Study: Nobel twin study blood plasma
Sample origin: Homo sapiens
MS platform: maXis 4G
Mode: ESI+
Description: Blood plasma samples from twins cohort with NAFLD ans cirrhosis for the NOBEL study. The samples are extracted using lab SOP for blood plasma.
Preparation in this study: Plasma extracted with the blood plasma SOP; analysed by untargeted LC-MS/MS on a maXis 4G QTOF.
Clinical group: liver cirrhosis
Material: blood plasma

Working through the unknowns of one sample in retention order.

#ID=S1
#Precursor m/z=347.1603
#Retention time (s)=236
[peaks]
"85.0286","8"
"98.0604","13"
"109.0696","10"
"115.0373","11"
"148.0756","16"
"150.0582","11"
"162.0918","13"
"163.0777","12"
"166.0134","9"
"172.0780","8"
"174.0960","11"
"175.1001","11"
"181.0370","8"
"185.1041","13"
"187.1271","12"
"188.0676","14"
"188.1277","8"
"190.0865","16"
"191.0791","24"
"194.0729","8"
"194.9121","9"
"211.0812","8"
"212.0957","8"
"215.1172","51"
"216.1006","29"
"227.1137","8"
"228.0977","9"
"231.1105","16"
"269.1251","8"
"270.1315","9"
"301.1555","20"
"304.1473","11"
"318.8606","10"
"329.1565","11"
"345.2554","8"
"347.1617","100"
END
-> Losses from the precursor: CH2O2 to 301.1555, C5H8O4 to 215.1172. Tentative formulas, best first: C18H23N2O5+, score 0.86. Top candidate: [M+H]+ of C18H22N2O5. Under C18H23N2O5+: fragment formulas: 216.1006 C13H14NO2+, 215.1172 C13H15N2O+, 190.0865 C11H12NO2+, 188.1277 C9H18NO3+, 166.0134 C7H4NO4+, 162.0918 C10H12NO+, 148.0756 C9H10NO+, 98.0604 C5H8NO+, 85.0286 C4H5O2+.

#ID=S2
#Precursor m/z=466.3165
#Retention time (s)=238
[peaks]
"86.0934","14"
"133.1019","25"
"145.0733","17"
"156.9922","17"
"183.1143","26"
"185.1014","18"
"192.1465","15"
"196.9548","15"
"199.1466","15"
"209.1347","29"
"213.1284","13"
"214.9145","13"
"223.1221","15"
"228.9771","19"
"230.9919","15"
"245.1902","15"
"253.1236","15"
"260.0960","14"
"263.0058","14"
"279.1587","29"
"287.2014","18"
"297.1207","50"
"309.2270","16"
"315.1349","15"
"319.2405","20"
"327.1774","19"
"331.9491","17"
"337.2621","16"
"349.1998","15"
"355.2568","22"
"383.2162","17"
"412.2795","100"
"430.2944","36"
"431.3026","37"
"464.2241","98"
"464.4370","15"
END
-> Best ion formula, uncertain: C26H44NO6+.

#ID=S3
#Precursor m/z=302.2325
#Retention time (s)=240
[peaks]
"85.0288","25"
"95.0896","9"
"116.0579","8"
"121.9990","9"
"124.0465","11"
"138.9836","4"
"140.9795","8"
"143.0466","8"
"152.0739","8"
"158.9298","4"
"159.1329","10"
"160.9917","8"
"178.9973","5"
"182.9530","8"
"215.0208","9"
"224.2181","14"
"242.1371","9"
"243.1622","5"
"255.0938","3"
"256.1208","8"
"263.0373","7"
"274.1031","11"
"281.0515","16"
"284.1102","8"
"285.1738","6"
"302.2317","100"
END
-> Best ion formula, uncertain: C16H32NO4+.

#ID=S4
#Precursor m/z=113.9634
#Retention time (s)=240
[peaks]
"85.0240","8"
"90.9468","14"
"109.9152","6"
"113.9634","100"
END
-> Probably not a sample metabolite as such: iron adduct ion, FeC2H4NO+. This scan alone may not settle the call. Estimated probability 0.94.

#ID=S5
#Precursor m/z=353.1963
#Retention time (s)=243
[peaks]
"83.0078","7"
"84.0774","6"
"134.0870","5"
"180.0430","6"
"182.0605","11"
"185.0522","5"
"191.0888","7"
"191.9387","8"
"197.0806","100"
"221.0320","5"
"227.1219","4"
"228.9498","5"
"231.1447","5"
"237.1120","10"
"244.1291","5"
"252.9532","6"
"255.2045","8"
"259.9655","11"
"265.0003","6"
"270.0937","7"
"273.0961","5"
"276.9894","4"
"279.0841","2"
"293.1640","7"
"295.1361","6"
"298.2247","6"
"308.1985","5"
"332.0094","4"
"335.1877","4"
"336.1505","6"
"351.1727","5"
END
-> Likely formula C19H28O6 ([M+H]+, ion C19H29O6+). This scan alone may not settle the call. Estimated probability 0.73.
Annotated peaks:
  197.0806 = C10H13O4+
  237.1120 = C13H17O4+

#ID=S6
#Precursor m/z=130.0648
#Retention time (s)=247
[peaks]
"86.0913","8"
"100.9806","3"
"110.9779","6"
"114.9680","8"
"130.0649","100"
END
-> Best ion formula, uncertain: C9H8N+. This scan alone may not settle the call.

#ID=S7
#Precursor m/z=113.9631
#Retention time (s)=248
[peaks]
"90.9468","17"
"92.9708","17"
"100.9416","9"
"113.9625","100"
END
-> Likely inorganic or metal-containing ion. This scan alone may not settle the call. Estimated probability 0.77.

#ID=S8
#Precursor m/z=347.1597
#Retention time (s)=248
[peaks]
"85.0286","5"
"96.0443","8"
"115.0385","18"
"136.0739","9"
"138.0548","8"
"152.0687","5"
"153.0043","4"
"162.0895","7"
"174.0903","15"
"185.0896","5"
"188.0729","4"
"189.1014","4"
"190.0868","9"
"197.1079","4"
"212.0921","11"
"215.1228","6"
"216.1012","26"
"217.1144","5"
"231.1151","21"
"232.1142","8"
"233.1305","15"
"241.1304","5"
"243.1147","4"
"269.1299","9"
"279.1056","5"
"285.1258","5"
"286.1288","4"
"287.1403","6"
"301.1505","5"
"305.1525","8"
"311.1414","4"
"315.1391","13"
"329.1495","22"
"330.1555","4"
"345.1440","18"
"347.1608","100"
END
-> Ion formula C18H23N2O5+; adduct and structure open. This scan alone may not settle the call.
